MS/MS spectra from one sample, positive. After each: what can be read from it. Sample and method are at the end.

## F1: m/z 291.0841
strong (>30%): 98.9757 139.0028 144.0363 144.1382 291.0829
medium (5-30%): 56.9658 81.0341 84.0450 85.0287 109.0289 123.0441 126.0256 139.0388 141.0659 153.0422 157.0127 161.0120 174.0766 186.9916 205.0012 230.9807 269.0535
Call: By mass alone: 174.0766 C7H12NO4+, 141.0659 C6H9N2O2+, 139.0388 C7H7O3+, 123.0441 C7H7O2+, 109.0289 C6H5O2+, 85.0287 C4H5O2+, 84.0450 C4H6NO+. Energy setting: 27.5.

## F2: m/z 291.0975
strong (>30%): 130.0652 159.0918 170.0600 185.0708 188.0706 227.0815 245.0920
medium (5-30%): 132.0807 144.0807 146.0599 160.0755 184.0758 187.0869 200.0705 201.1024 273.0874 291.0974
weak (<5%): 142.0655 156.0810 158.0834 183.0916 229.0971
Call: Tentatively Malonyltryptophan, O=C(O)CC(=O)NC(Cc1c[nH]c2ccccc12)C(=O)O (C14H14N2O5, [M+H]+). Likely class: Carboxylic acids and derivatives. Energy setting: 27.5.
Possible structures for C14H14N2O5 [M+H]+ (probability): 0.68 Malonyltryptophan, O=C(O)CC(=O)NC(Cc1c[nH]c2ccccc12)C(=O)O; 0.32 other
Peak assignments: 130.0652 C9H8N+; 132.0807 C9H10N+; 144.0807 C10H10N+; 146.0599 C9H8NO+; 159.0918 C10H11N2+; 160.0755 C10H10NO+; 170.0600 C11H8NO+; 183.0916 C12H11N2+; 184.0758 C12H10NO+; 185.0708 C11H9N2O+; 187.0869 C11H11N2O+; 188.0706 C11H10NO2+; 200.0705 C12H10NO2+ (loss of C2H5NO3); 201.1024 C12H13N2O+ (loss of C2H2O4); 227.0815 C13H11N2O2+ (loss of CH2O2 + H2O); 229.0971 C13H13N2O2+ (loss of CH2O3); 245.0920 C13H13N2O3+ (loss of CH2O2); 273.0874 C14H13N2O4+ (loss of H2O); 291.0974 C14H15N2O5+ precursor

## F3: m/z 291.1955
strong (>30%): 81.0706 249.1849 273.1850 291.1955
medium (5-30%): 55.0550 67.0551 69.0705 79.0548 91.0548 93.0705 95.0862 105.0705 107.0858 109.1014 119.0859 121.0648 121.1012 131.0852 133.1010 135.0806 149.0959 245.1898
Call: Ion formula probably C18H27O3+. The call may need more than this one scan. Energy setting: 27.5.
Peak assignments: 55.0550 C4H7+; 67.0551 C5H7+; 69.0705 C5H9+; 79.0548 C6H7+; 81.0706 C6H9+; 91.0548 C7H7+; 93.0705 C7H9+; 95.0862 C7H11+; 105.0705 C8H9+; 107.0858 C8H11+; 109.1014 C8H13+; 119.0859 C9H11+; 121.0648 C8H9O+; 121.1012 C9H13+; 131.0852 C10H11+; 133.1010 C10H13+; 135.0806 C9H11O+; 149.0959 C10H13O+; 245.1898 C17H25O+ (loss of CH2O2); 249.1849 C16H25O2+ (loss of C2H2O); 273.1850 C18H25O2+ (loss of H2O); 291.1955 C18H27O3+ precursor

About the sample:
Study organism: Taxus wallichiana var. chinensis
MS platform: Q Exactive
Data set: Reference metabolome of Taxus wallichiana var. chinensis, several tissues, redundant spectra removed
